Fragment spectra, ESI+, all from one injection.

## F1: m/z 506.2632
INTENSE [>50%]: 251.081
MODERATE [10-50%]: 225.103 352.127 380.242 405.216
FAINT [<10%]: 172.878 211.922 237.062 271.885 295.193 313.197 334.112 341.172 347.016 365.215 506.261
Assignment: Fragment formulas: 405.216 C25H29N2O3+, 352.127 C19H18N3O4+, 251.081 C15H11N2O2+, 225.103 C14H13N2O+. Tentative composition C29H36N3O5+. (p = 0.60). RT = 5.4 min

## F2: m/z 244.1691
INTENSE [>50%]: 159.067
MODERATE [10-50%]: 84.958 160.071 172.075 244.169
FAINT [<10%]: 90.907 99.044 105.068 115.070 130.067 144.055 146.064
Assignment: Ion C16H22NO+, likely [M+H]+ of C16H21NO; structure open. This scan alone may not settle the call. (p = 0.90). RT = 5.4 min.
Candidates for C16H21NO [M+H]+, with the chance of each: 44% HHQ, CCCCCCCc1cc(=O)c2ccccc2[nH]1; 3% 2-(5-methylhexyl)-1H-quinolin-4-one, CC(C)CCCCc1cc(=O)c2ccccc2[nH]1; 53% other

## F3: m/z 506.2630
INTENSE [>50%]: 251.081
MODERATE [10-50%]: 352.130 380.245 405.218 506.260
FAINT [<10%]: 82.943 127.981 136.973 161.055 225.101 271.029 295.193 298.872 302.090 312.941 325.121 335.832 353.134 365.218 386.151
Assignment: Tentative composition C29H36N3O5+. (p = 0.60). RT = 5.4 min

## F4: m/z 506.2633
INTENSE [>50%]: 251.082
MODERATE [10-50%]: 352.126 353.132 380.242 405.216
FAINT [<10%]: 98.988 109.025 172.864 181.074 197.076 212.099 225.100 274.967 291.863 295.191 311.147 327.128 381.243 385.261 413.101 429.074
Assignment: Tentative composition C29H36N3O5+. (p = 0.60). RT = 5.5 min

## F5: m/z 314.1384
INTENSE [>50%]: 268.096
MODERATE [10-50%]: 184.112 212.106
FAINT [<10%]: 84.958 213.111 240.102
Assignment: [M+H]+ of C18H19NO4, probably Coumarin 314, CCOC(=O)c1cc2cc3c4c(c2oc1=O)CCCN4CCC3. Class: Coumarins and derivatives. (p = 0.89). RT = 5.6 min.
Candidates for C18H19NO4 [M+H]+, with the chance of each: 89% Coumarin 314, CCOC(=O)c1cc2cc3c4c(c2oc1=O)CCCN4CCC3; 11% other

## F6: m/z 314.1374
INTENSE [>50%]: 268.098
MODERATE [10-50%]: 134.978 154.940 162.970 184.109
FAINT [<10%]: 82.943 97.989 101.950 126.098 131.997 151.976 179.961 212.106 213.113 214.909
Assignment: [M+H]+ of C18H19NO4, probably Coumarin 314, CCOC(=O)c1cc2cc3c4c(c2oc1=O)CCCN4CCC3. (p = 0.84). RT = 5.7 min.
Candidates for C18H19NO4 [M+H]+, with the chance of each: 84% Coumarin 314, CCOC(=O)c1cc2cc3c4c(c2oc1=O)CCCN4CCC3; 16% other

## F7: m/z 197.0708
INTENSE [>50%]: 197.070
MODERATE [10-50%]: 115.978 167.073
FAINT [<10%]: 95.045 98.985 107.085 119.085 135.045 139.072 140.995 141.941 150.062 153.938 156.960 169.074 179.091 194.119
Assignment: Tentative composition C12H9N2O+. RT = 6.3 min

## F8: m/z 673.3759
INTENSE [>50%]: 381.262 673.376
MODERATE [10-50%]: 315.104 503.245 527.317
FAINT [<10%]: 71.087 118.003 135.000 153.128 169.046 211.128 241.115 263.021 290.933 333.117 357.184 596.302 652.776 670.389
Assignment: Tentatively Rha-Rha-C10-C10, CCCCCCCC(CC(=O)O)OC(=O)CC(CCCCCCC)OC1OC(C)C(O)C(O)C1OC1OC(C)C(O)C(O)C1O or a related isomer (C32H58O13, [M+Na]+). (p = 0.65). RT = 6.7 min.
Candidates for C32H58O13 [M+Na]+, with the chance of each: 65% Rha-Rha-C10-C10, CCCCCCCC(CC(=O)O)OC(=O)CC(CCCCCCC)OC1OC(C)C(O)C(O)C1OC1OC(C)C(O)C(O)C1O; 6% CCCCCCCC(CC(=O)O)OC(=O)CC(CCCCCCC)OC1OC(C)C(O)C(OC2OC(C)C(O)C(O)C2O)C1O; 5% CCCCCCCC(CC(=O)O)OC(=O)CC(CCCCCCC)OC1(OC2OC(C)C(O)C(O)C2O)COC(C)C(O)C1O; 4% CCCCCC(C)C(CC(=O)O)OC(=O)CC(OC1OC(C)C(O)C(O)C1OC1OC(C)C(O)C(O)C1O)C(C)CCCCC; 20% other

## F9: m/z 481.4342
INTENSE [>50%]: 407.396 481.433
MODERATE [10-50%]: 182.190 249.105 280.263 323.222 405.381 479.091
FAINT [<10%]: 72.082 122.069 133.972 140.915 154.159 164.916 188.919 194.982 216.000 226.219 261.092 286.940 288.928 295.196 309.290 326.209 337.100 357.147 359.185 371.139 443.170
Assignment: Ranked ion formulas (unconfirmed): C29H57N2O3+ (score 0.36, explains 47%). By mass alone: 154.159 C10H20N+. RT = 6.9 min

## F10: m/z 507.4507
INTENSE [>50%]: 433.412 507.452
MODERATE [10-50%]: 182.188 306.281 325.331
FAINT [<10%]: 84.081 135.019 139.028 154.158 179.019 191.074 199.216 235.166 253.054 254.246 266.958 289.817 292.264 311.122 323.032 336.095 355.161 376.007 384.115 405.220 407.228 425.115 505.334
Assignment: Ranked ion formulas (unconfirmed): C31H59N2O3+ (score 0.21, explains 46%). By mass alone: 154.158 C10H20N+, 84.081 C5H10N+. RT = 7.1 min

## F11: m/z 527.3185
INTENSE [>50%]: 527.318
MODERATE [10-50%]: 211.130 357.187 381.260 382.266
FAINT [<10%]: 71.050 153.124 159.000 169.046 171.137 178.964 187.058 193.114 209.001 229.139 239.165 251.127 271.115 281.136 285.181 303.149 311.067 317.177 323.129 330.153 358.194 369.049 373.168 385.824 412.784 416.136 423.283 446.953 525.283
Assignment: [M+Na]+ of C26H48O9; probably Rha-C10-C10, CCCCCCCC(CC(=O)O)OC(=O)CC(CCCCCCC)OC1OC(C)C(O)C(O)C1O or a near isomer. Class: Fatty Acyls. (p = 0.79). RT = 7.3 min.
Candidates for C26H48O9 [M+Na]+, with the chance of each: 79% Rha-C10-C10, CCCCCCCC(CC(=O)O)OC(=O)CC(CCCCCCC)OC1OC(C)C(O)C(O)C1O; 21% other

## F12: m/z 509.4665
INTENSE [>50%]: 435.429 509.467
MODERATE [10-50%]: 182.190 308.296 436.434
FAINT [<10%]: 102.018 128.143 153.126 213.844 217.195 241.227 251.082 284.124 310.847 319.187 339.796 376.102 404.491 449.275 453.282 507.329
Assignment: Ranked ion formulas (unconfirmed): C31H61N2O3+ (score 0.71, explains 71%). If right, neutral C31H60N2O3, [M+H]+. If C31H61N2O3+: fragments: 435.429 C28H55N2O+, 308.296 C20H38NO+, 182.190 C12H24N+. RT = 7.5 min

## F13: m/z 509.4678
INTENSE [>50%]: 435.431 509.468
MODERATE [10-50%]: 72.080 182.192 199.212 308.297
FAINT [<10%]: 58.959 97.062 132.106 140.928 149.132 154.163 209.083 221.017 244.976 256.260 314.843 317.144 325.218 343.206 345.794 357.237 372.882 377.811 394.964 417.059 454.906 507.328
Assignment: Ranked ion formulas (unconfirmed): C31H61N2O3+ (score 0.10, explains 28%). By mass alone: 149.132 C11H17+, 72.080 C4H10N+. RT = 7.5 min

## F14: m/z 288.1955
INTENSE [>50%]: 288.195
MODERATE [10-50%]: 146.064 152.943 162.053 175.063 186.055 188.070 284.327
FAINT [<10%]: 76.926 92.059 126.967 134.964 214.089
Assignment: Tentative composition C18H26NO2+. RT = 7.6 min

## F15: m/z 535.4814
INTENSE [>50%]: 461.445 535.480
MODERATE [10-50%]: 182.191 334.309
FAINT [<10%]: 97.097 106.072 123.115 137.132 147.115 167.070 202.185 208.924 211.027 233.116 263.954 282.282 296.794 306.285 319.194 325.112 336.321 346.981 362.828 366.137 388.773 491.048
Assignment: Ranked ion formulas (unconfirmed): C33H63N2O3+ (score 0.21, explains 51%). RT = 7.6 min

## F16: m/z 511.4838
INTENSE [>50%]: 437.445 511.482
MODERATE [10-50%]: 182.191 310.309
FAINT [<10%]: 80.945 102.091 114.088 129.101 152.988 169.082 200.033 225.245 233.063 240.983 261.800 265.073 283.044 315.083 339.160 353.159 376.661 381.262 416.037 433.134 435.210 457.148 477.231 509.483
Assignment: Ranked ion formulas (unconfirmed): C31H63N2O3+ (score 0.17, explains 43%). RT = 7.9 min

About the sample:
Acquired on: impact
Sample: material: Pseudomonas aeruginosa secondary metabolite standards (PA mix); run type: standard
Title: Porcine Gastric Mucin Impacts Pseudomonas aeruginosa Chemotype
